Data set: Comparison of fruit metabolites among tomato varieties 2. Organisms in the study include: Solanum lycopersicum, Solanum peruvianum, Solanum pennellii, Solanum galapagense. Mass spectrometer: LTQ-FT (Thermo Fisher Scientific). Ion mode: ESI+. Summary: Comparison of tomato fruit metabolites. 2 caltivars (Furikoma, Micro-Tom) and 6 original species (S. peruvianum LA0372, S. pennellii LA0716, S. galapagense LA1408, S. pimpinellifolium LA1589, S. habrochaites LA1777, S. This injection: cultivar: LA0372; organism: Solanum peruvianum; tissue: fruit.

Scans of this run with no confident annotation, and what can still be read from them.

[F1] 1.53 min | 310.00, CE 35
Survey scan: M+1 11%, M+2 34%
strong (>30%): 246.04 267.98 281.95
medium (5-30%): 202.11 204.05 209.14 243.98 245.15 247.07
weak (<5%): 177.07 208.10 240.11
Likely inorganic or metal-containing ion.

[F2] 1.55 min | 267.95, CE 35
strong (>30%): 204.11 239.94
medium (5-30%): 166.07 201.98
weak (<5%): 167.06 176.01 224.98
Likely inorganic or metal-containing ion. This scan alone may not settle the call.

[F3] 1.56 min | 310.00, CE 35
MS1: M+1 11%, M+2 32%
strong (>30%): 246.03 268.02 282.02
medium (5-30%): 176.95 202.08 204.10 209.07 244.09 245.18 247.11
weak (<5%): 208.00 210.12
Likely inorganic or metal-containing ion. This scan alone may not settle the call.

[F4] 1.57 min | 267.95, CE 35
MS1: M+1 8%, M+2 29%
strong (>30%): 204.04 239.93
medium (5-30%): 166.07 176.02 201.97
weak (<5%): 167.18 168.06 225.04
Likely inorganic or metal-containing ion.

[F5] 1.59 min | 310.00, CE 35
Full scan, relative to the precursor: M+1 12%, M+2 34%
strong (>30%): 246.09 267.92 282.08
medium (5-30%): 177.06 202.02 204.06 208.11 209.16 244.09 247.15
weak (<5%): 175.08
Likely inorganic or metal-containing ion. This scan alone may not settle the call.

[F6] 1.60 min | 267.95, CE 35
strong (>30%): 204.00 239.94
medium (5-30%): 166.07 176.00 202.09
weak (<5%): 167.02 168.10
Likely inorganic or metal-containing ion. This scan alone may not settle the call.

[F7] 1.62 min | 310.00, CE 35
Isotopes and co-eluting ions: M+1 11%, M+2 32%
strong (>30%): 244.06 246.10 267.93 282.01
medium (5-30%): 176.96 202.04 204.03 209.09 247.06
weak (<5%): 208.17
Likely inorganic or metal-containing ion. This scan alone may not settle the call.

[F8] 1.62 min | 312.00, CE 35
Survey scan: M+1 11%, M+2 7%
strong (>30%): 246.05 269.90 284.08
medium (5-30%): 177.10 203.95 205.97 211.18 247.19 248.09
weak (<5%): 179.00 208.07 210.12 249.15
Likely inorganic or metal-containing ion. This scan alone may not settle the call.

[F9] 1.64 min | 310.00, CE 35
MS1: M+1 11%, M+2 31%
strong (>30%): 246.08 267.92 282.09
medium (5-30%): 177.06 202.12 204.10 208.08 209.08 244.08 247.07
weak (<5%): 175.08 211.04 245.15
Likely inorganic or metal-containing ion. This scan alone may not settle the call.

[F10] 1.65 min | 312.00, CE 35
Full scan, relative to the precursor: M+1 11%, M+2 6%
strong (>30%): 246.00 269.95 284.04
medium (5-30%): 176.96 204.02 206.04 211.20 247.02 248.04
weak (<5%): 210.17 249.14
Likely inorganic or metal-containing ion. This scan alone may not settle the call.

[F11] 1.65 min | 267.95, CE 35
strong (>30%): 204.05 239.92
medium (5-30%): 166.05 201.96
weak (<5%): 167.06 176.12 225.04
Likely inorganic or metal-containing ion.

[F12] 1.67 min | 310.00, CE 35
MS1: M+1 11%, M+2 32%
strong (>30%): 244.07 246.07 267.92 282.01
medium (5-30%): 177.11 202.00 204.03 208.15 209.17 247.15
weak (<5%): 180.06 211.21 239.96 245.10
Likely inorganic or metal-containing ion. This scan alone may not settle the call.

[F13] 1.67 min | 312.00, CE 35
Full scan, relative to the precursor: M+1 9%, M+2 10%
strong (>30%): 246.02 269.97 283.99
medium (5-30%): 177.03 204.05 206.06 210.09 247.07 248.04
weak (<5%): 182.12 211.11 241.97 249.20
Likely inorganic or metal-containing ion. This scan alone may not settle the call.

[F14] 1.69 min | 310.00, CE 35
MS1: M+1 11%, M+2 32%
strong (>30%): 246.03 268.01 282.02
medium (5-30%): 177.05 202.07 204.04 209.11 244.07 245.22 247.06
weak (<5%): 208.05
Likely inorganic or metal-containing ion. This scan alone may not settle the call.

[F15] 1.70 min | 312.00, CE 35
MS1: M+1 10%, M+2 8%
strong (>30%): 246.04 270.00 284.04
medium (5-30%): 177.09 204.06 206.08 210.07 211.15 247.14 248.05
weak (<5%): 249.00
Likely inorganic or metal-containing ion. This scan alone may not settle the call.

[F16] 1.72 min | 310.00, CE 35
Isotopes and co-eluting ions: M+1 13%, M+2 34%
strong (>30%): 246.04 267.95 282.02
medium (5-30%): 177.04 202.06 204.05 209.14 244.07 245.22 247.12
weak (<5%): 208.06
Likely inorganic or metal-containing ion. This scan alone may not settle the call.

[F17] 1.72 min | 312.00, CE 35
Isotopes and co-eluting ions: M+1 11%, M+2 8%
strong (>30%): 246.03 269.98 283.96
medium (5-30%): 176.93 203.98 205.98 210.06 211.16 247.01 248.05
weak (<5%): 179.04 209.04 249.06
Likely inorganic or metal-containing ion. This scan alone may not settle the call.

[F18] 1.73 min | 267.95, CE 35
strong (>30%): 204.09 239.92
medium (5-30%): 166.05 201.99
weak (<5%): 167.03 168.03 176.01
Likely inorganic or metal-containing ion. This scan alone may not settle the call.

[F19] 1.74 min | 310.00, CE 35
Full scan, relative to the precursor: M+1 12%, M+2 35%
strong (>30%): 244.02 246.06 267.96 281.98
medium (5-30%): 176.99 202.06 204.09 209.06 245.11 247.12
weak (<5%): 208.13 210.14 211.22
Likely inorganic or metal-containing ion. This scan alone may not settle the call.

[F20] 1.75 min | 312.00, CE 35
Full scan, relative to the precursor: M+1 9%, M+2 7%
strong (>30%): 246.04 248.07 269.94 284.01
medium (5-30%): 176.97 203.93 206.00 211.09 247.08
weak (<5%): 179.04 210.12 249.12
Likely inorganic or metal-containing ion. This scan alone may not settle the call.

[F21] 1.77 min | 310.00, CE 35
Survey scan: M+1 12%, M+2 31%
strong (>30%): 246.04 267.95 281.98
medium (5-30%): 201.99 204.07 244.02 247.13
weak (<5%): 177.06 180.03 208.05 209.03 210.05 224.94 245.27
Likely inorganic or metal-containing ion. This scan alone may not settle the call.

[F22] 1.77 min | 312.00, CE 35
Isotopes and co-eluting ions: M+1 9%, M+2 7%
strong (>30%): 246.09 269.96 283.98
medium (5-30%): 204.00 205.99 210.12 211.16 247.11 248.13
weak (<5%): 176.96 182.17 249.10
Likely inorganic or metal-containing ion. This scan alone may not settle the call.

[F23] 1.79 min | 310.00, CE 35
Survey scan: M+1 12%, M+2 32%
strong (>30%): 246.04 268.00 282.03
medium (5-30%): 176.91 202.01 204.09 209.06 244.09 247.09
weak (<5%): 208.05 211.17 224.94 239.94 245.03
Likely inorganic or metal-containing ion. This scan alone may not settle the call.

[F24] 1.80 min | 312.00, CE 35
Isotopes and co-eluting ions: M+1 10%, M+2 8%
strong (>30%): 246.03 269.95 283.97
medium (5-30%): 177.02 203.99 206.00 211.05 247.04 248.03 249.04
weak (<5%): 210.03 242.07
Likely inorganic or metal-containing ion. This scan alone may not settle the call.

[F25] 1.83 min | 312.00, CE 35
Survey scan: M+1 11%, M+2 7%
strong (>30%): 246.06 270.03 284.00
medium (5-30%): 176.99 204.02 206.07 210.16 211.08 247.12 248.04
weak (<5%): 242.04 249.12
Likely inorganic or metal-containing ion. This scan alone may not settle the call.

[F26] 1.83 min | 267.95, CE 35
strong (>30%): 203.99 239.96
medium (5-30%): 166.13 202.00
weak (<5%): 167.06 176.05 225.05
Likely inorganic or metal-containing ion. This scan alone may not settle the call.

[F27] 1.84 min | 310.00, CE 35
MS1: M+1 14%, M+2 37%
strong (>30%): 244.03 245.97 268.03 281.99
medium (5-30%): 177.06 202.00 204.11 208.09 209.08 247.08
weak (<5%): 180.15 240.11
Likely inorganic or metal-containing ion. This scan alone may not settle the call.

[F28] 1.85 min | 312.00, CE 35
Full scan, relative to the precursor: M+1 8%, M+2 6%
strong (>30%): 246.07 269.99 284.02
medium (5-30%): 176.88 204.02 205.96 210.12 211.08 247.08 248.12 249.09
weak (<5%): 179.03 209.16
Likely inorganic or metal-containing ion. This scan alone may not settle the call.

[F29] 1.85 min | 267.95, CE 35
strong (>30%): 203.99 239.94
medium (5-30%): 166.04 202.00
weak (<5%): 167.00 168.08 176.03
Likely inorganic or metal-containing ion. This scan alone may not settle the call.
